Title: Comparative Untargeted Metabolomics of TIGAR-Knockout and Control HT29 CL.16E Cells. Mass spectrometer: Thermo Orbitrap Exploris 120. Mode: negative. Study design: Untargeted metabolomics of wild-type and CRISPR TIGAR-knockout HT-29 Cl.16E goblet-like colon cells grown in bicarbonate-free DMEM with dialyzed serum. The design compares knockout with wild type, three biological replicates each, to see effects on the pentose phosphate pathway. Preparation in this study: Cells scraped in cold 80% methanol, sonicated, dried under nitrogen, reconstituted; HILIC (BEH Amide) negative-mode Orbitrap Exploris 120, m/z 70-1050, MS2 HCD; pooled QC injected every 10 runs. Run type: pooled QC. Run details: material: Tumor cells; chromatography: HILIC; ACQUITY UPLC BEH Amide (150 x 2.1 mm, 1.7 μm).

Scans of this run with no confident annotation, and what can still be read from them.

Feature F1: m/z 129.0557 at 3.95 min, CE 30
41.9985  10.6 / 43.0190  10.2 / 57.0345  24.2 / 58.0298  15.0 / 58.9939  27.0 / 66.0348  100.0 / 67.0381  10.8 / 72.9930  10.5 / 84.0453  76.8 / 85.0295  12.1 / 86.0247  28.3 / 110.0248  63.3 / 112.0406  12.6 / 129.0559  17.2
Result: Ion formula C6H9O3-; adduct and structure open. The spectrum may be mixed.

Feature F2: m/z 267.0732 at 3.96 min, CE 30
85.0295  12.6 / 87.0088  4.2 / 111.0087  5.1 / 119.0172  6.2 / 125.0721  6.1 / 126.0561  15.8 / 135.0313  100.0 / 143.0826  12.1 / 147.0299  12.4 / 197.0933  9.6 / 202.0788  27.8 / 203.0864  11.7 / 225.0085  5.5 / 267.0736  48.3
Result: Neutral losses: C5H8O4 to 135.0313. Candidate ion formulas, none certain: C10H11N4O5- (70% of fragment height). The first would be C10H12N4O5 as [M-H]-. Under C10H11N4O5-: fragments: 147.0299 C5H7O5-, 135.0313 C5H3N4O-, 126.0561 C6H8NO2-, 125.0721 C6H9N2O-, 111.0087 C5H3O3-, 87.0088 C3H3O3-, 85.0295 C4H5O2-. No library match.

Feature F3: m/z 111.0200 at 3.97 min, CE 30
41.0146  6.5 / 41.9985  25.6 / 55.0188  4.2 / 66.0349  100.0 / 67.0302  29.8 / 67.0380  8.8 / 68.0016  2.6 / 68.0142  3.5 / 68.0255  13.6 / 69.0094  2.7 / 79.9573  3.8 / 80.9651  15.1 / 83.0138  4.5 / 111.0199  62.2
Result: Ion C4H3N2O2-, likely [M-H]- of C4H4N2O2; structure open. The spectrum may be mixed.

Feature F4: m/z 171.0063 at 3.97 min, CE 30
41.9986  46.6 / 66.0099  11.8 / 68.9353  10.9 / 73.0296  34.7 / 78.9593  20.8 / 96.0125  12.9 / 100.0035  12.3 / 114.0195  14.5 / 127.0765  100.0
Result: Ion C3H8O6P-, likely [M-H]- of C3H9O6P; structure open. Some main peaks are unassigned, so the spectrum may be mixed.

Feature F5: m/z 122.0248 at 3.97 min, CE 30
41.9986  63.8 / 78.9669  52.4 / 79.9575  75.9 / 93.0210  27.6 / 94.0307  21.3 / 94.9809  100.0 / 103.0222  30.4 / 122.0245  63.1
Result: Ion C6H4NO2-, likely [M-H]- of C6H5NO2; structure open.

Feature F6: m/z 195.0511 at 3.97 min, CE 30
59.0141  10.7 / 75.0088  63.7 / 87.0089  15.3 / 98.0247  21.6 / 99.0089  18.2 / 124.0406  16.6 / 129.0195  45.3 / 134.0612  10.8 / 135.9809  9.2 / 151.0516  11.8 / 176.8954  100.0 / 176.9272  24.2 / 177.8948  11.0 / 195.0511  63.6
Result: Ion formula C6H11O7-; adduct and structure open. The spectrum may be mixed.

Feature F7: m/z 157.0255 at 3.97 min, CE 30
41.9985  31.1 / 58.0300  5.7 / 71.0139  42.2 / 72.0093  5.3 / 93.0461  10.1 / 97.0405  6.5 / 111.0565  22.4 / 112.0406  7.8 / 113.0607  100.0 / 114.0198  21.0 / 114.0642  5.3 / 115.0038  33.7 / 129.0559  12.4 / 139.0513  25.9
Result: Ion formula C5H5N2O4-; adduct and structure open. The spectrum may be mixed.

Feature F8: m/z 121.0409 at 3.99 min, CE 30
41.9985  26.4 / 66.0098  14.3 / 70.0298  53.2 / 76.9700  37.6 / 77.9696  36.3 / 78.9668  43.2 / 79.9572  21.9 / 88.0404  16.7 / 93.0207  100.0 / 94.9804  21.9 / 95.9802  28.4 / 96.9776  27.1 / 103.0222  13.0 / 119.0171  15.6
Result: No confident formula. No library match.

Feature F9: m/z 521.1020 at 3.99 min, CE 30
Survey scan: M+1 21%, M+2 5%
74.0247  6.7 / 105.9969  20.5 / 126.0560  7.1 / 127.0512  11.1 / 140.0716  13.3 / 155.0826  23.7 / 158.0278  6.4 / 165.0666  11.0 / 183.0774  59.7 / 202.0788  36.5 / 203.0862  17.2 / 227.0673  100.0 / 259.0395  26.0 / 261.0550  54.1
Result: Low-mass fragments fit 165.0666 C8H9N2O2-, 155.0826 C7H11N2O2-, 140.0716 C7H10NO2-, 127.0512 C5H7N2O2-, 126.0560 C6H8NO2-, 74.0247 C2H4NO2-. Candidate ion formulas, none certain: C18H25N4O10S2- (95% of fragment height). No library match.

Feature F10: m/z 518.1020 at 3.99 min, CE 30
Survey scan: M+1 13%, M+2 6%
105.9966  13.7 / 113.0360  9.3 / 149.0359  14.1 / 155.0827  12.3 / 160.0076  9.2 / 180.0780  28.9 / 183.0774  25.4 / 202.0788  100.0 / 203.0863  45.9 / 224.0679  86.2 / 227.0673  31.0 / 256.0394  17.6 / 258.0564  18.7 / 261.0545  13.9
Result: Ion C18H24N5O9S2-, likely [M-H]- of C18H25N5O9S2; structure open.
Annotated peaks: m/z 105.9966 C2H4NO2S-; m/z 113.0360 C4H5N2O2-; m/z 149.0359 C7H5N2O2-; m/z 155.0827 C7H11N2O2-; m/z 160.0076 C5H6NO3S-; m/z 180.0780 C8H10N3O2-; m/z 183.0774 C8H11N2O3-; m/z 224.0679 C9H10N3O4-; m/z 256.0394 C9H10N3O4S-; m/z 261.0545 C9H13N2O5S-
Possible structures for C18H25N5O9S2 [M-H]- (probability): N#CCCC(=O)NC(CSSCC(NC(=O)CCC=O)C(=O)NCC(=O)O)C(=O)NCC(=O)O (in silico) (0.13); something else (0.87)

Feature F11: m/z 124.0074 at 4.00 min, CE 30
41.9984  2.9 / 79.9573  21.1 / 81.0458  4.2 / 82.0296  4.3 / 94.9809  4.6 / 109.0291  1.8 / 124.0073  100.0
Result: Likely Taurine, NCCS(=O)(=O)O (C2H7NO3S, [M-H]-). The spectrum may be mixed.
Annotated peaks: m/z 41.9984 CNO- (loss of CH6O2S); m/z 94.9809 CH3O3S- (loss of CH3N); m/z 124.0073 C2H6NO3S- precursor
Possible structures for C2H7NO3S [M-H]- (probability): Taurine, NCCS(=O)(=O)O (0.86); something else (0.14)

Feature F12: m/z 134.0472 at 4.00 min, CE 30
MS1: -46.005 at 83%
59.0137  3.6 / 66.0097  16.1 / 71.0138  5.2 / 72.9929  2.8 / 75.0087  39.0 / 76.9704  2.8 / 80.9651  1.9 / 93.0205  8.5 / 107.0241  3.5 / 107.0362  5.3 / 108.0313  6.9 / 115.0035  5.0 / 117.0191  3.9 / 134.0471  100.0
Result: Ion formula C5H4N5-; adduct and structure open.

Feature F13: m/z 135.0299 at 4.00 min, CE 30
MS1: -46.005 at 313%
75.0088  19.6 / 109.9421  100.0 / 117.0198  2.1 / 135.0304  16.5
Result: Ion formula C4H7O5-; adduct and structure open. Some main peaks are unassigned, so the spectrum may be mixed.

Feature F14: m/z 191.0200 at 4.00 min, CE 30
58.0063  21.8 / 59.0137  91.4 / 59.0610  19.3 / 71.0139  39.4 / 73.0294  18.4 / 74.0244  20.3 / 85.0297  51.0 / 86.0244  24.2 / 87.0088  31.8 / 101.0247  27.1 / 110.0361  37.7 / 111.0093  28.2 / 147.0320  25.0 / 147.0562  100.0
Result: Ion formula C6H7O7-; adduct and structure open. The spectrum may be mixed.
Annotated peaks: m/z 59.0137 C2H3O2- (loss of C4H4O5); m/z 71.0139 C3H3O2- (loss of C3H4O5); m/z 73.0294 C3H5O2- (loss of C3H2O5); m/z 85.0297 C4H5O2- (loss of C2H2O5); m/z 87.0088 C3H3O3- (loss of C3H4O4); m/z 101.0247 C4H5O3- (loss of C2H2O4); m/z 111.0093 C5H3O3- (loss of CH4O4)

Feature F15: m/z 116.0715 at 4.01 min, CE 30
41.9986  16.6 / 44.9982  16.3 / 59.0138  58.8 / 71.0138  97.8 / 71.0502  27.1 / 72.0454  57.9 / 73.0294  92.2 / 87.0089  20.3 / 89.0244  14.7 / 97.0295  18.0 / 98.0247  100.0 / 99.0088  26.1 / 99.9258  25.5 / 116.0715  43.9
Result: Ion C5H10NO2-, likely [M-H]- of C5H11NO2; structure open.
Annotated peaks: m/z 41.9986 CNO- (loss of C4H10O); m/z 44.9982 CHO2- (loss of C4H9N); m/z 59.0138 C2H3O2- (loss of C3H7N); m/z 71.0138 C3H3O2- (loss of C2H7N); m/z 71.0502 C4H7O- (loss of CH3NO); m/z 72.0454 C3H6NO- (loss of C2H4O); m/z 73.0294 C3H5O2- (loss of C2H5N); m/z 116.0715 C5H10NO2- precursor

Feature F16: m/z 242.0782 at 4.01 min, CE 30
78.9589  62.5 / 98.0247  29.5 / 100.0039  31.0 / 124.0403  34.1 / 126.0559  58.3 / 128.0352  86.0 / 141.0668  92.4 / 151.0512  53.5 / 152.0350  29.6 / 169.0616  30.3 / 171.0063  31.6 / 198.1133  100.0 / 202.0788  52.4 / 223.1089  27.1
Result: Tentative composition C9H12N3O5-. The spectrum may be mixed.
Annotated peaks: m/z 98.0247 C4H4NO2- (loss of C5H8N2O3); m/z 100.0039 C3H2NO3- (loss of C6H10N2O2); m/z 124.0403 C6H6NO2- (loss of C3H6N2O3); m/z 126.0559 C6H8NO2- (loss of C3H4N2O3); m/z 128.0352 C5H6NO3- (loss of C4H6N2O2); m/z 141.0668 C6H9N2O2- (loss of C3H3NO3); m/z 151.0512 C7H7N2O2- (loss of C2H5NO3); m/z 152.0350 C7H6NO3- (loss of C2H6N2O2); m/z 169.0616 C7H9N2O3- (loss of C2H3NO2)

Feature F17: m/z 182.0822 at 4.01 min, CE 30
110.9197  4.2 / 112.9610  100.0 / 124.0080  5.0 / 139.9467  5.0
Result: Ion formula C9H12NO3-; adduct and structure open. This ion alone may not settle the call. Some main peaks are unassigned, so the spectrum may be mixed.

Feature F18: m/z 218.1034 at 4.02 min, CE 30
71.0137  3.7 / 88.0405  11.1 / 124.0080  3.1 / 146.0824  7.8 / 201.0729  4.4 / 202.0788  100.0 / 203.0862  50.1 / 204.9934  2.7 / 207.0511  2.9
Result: Ion formula C9H16NO5-; adduct and structure open. Some main peaks are unassigned, so the spectrum may be mixed.

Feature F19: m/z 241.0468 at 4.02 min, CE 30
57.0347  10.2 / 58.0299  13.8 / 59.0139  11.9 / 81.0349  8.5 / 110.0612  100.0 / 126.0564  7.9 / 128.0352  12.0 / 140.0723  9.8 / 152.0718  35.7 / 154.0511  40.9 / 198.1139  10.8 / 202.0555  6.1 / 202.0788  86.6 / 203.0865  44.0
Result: Low-mass fragments fit 154.0511 C7H8NO3-, 128.0352 C5H6NO3-, 126.0564 C6H8NO2-, 110.0612 C6H8NO-, 81.0349 C5H5O-, 59.0139 C2H3O2-, 58.0299 C2H4NO-, 57.0347 C3H5O-. No confident formula. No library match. The spectrum may be mixed.

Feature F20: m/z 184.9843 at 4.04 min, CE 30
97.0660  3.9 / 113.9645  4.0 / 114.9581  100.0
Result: Reads as inorganic or metal-containing ion.

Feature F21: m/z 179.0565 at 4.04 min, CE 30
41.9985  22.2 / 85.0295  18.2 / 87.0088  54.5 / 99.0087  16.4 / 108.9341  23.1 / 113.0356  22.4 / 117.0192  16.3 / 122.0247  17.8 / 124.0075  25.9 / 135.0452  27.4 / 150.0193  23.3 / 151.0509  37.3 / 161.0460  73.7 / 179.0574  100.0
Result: Ion formula C6H11O6-; adduct and structure open. The spectrum may be mixed.

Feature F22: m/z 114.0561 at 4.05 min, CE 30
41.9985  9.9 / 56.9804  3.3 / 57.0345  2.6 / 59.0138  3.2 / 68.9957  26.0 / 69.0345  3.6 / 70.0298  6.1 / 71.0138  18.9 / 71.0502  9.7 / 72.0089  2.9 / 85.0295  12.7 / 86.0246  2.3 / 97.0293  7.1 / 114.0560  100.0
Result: Ion formula C5H8NO2-; adduct and structure open.
Annotated peaks: m/z 41.9985 CNO- (loss of C4H8O); m/z 57.0345 C3H5O- (loss of C2H3NO); m/z 59.0138 C2H3O2- (loss of C3H5N); m/z 69.0345 C4H5O- (loss of CH3NO); m/z 70.0298 C3H4NO- (loss of C2H4O); m/z 71.0138 C3H3O2- (loss of C2H5N); m/z 71.0502 C4H7O- (loss of HNCO); m/z 72.0089 C2H2NO2- (loss of C3H6); m/z 85.0295 C4H5O2- (loss of CH3N); m/z 86.0246 C3H4NO2- (loss of C2H4); m/z 97.0293 C5H5O2- (loss of NH3); m/z 114.0560 C5H8NO2- precursor

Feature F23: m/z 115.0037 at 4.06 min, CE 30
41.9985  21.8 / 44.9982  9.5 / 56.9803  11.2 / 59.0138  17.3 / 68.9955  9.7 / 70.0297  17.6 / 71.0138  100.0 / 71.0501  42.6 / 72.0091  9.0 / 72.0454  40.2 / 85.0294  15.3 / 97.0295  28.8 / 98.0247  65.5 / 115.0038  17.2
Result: Ion formula C4H3O4-; adduct and structure open.

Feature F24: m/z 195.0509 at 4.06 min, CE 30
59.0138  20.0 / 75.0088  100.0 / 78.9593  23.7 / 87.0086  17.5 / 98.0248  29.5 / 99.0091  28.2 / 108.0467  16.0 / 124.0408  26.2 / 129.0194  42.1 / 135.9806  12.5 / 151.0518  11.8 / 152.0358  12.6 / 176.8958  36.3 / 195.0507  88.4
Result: [M-H]- of C6H12O7; a weak lead is Gluconic acid, O=C(O)C(O)C(O)C(O)C(O)CO or something close to it. The spectrum may be mixed.
Annotated peaks: m/z 59.0138 C2H3O2- (loss of C4H8O5); m/z 75.0088 C2H3O3- (loss of C4H8O4); m/z 87.0086 C3H3O3- (loss of C3H8O4); m/z 99.0091 C4H3O3- (loss of C2H8O4); m/z 129.0194 C5H5O4- (loss of CH6O3); m/z 195.0507 C6H11O7- precursor
Possible structures for C6H12O7 [M-H]- (probability): Gluconic acid, O=C(O)C(O)C(O)C(O)C(O)CO (0.36); something else (0.64)

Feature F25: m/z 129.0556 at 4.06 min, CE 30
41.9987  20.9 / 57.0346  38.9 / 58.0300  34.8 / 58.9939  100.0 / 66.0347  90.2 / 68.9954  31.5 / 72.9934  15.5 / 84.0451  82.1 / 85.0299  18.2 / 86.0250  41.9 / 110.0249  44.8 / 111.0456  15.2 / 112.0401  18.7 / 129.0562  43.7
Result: Ion formula C6H9O3-; adduct and structure open.

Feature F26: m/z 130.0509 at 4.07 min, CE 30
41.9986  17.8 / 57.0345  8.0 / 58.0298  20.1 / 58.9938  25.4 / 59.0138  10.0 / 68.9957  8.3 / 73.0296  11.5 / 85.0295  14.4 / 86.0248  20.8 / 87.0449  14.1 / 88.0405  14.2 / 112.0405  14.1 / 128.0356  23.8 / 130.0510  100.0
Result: Ion formula C5H8NO3-; adduct and structure open.
Annotated peaks: m/z 41.9986 CNO- (loss of C4H8O2); m/z 57.0345 C3H5O- (loss of C2H3NO2); m/z 58.0298 C2H4NO- (loss of C3H4O2); m/z 59.0138 C2H3O2- (loss of C3H5NO); m/z 73.0296 C3H5O2- (loss of C2H3NO); m/z 85.0295 C4H5O2- (loss of CH3NO); m/z 86.0248 C3H4NO2- (loss of C2H4O); m/z 87.0449 C4H7O2- (loss of HNCO); m/z 88.0405 C3H6NO2- (loss of C2H2O); m/z 112.0405 C5H6NO2- (loss of H2O); m/z 130.0510 C5H8NO3- precursor

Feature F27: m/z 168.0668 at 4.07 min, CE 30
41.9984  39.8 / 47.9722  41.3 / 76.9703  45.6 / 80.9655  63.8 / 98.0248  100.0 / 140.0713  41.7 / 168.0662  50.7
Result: Tentative composition C8H10NO3-.
Annotated peaks: m/z 41.9984 CNO- (loss of C7H10O2); m/z 98.0248 C4H4NO2- (loss of C4H6O); m/z 140.0713 C7H10NO2- (loss of CO); m/z 168.0662 C8H10NO3- precursor

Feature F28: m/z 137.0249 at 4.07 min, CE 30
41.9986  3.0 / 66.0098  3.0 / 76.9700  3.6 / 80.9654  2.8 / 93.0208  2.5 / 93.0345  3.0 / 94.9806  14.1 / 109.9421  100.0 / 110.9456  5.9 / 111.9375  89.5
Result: Ion C7H5O3-, likely [M-H]- of C7H6O3; structure open. Some main peaks are unassigned, so the spectrum may be mixed.

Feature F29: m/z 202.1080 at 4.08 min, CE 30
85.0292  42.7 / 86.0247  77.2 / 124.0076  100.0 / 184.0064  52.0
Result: Tentative composition C9H16NO4-.
